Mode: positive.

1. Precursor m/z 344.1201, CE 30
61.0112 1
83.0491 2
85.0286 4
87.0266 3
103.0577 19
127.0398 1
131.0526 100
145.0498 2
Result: C12H26NO6S2+; most likely C12H22O6S2 as [M+NH4]+. No structure assigned. Confidence 0.89. It comes off at 119 s.
Possible structures for C12H22O6S2 [M+NH4]+ (probability): 0.21 CSCCCCC(=O)SC1OC(CO)C(O)C(O)C1O (in silico); 0.79 not listed

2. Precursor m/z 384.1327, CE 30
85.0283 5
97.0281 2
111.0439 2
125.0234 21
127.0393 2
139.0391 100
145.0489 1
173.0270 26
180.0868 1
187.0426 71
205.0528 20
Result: C14H26NO9S+; most likely C14H22O9S as [M+NH4]+. No structure assigned. Confidence 0.84. It comes off at 119 s.

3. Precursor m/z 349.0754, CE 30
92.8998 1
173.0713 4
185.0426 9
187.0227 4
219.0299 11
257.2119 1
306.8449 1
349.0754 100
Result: C12H22NaO6S2+; most likely C12H22O6S2 as [M+Na]+. No structure assigned. This ion alone may not settle the call. Confidence 0.83. It comes off at 119 s.

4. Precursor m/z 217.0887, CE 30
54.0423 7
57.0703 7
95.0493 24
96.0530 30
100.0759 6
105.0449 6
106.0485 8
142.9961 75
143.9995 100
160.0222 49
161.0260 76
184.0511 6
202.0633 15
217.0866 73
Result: Reads as magnesium adduct ion (MgC4H16N3O4Na+). Confidence 0.55. It comes off at 117 s.

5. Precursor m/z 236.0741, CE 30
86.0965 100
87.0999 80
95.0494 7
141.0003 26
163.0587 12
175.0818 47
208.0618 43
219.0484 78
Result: Composition C12H14NO2S+; not identified further. This scan alone may not settle the call. It comes off at 117 s.

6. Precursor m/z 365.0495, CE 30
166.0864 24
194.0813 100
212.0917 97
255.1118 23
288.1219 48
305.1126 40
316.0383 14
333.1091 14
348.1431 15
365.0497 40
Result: Ion formula probably C12H22KO6S2+. This ion alone may not settle the call. It comes off at 120 s.

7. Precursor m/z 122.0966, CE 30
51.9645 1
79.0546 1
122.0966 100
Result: Composition C8H12N+; not identified further. This scan alone may not settle the call. Confidence 0.98. It comes off at 120 s.

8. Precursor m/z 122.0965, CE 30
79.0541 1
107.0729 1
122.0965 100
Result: C8H12N+; most likely C8H11N as [M+H]+. No structure assigned. This scan alone may not settle the call. Confidence 0.74. It comes off at 116 s.
Possible structures for C8H11N [M+H]+ (probability): 0.37 2,4,6-Trimethylpyridine, Cc1cc(C)nc(C)c1; 0.05 2,6-Xylidine, Cc1cccc(C)c1N; 0.58 not listed

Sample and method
Species: Arabidopsis thaliana
MS platform: Thermo Q Exactive HF hybrid Orbitrap
Sample: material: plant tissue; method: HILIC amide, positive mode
Data set: Arabidopsis Nit1 knockout metabolomics
